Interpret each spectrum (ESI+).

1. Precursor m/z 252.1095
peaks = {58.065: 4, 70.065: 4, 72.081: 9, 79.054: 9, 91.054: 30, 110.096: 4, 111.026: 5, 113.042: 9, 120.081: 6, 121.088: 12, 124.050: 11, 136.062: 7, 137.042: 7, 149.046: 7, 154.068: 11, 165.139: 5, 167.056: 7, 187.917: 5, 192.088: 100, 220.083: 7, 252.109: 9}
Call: Tentative composition C10H14N5O3+. Estimated probability 0.69. Observed at 2.1 min.
Peaks:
- 252.109 C10H14N5O3+ (precursor)
- 220.083 C9H10N5O2+
- 192.088 C8H10N5O+
- 167.056 C6H7N4O2+
- 149.046 C6H5N4O+
- 136.062 C5H6N5+
- 124.050 C5H6N3O+
- 121.088 C8H11N+•
- 120.081 C8H10N+
- 110.096 C7H12N+
- 91.054 C7H7+
- 79.054 C6H7+
- 72.081 C4H10N+
- 70.065 C4H8N+
- 58.065 C3H8N+

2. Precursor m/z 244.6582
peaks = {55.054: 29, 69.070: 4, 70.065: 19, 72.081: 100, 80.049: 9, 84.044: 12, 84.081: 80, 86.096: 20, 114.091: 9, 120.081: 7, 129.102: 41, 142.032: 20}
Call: Formula: undetermined. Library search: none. Observed at 2.1 min.

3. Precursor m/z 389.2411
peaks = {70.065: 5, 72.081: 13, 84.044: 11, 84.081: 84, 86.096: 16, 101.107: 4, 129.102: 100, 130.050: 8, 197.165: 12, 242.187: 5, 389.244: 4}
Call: Tentatively Lys-Ile-Glu, CCC(C)C(NC(=O)C(N)CCCCN)C(=O)NC(CCC(=O)O)C(=O)O or a related isomer (C17H32N4O6, [M+H]+). Estimated probability 0.51. Observed at 2.1 min.
Ranked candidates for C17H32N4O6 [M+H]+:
- Lys-Ile-Glu, CCC(C)C(NC(=O)C(N)CCCCN)C(=O)NC(CCC(=O)O)C(=O)O: 30%
- Lys-Leu-Glu, CC(C)CC(NC(=O)C(N)CCCCN)C(=O)NC(CCC(=O)O)C(=O)O: 11%
- none of these: 59%
Peaks:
- 242.187 C12H24N3O2+
- 197.165 C11H21N2O+
- 130.050 C5H8NO3+
- 129.102 C6H13N2O+
- 101.107 C5H13N2+
- 86.096 C5H12N+
- 84.081 C5H10N+
- 84.044 C4H6NO+
- 72.081 C4H10N+
- 70.065 C4H8N+

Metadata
Source: Burkholderia
MS platform: Orbitrap ID-X
Preparation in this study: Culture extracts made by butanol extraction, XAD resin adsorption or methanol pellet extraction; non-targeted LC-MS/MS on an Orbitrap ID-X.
Extract: methanol pellet extraction
Method: Orbitrap ID-X LC-MS/MS
Medium: M20
Title: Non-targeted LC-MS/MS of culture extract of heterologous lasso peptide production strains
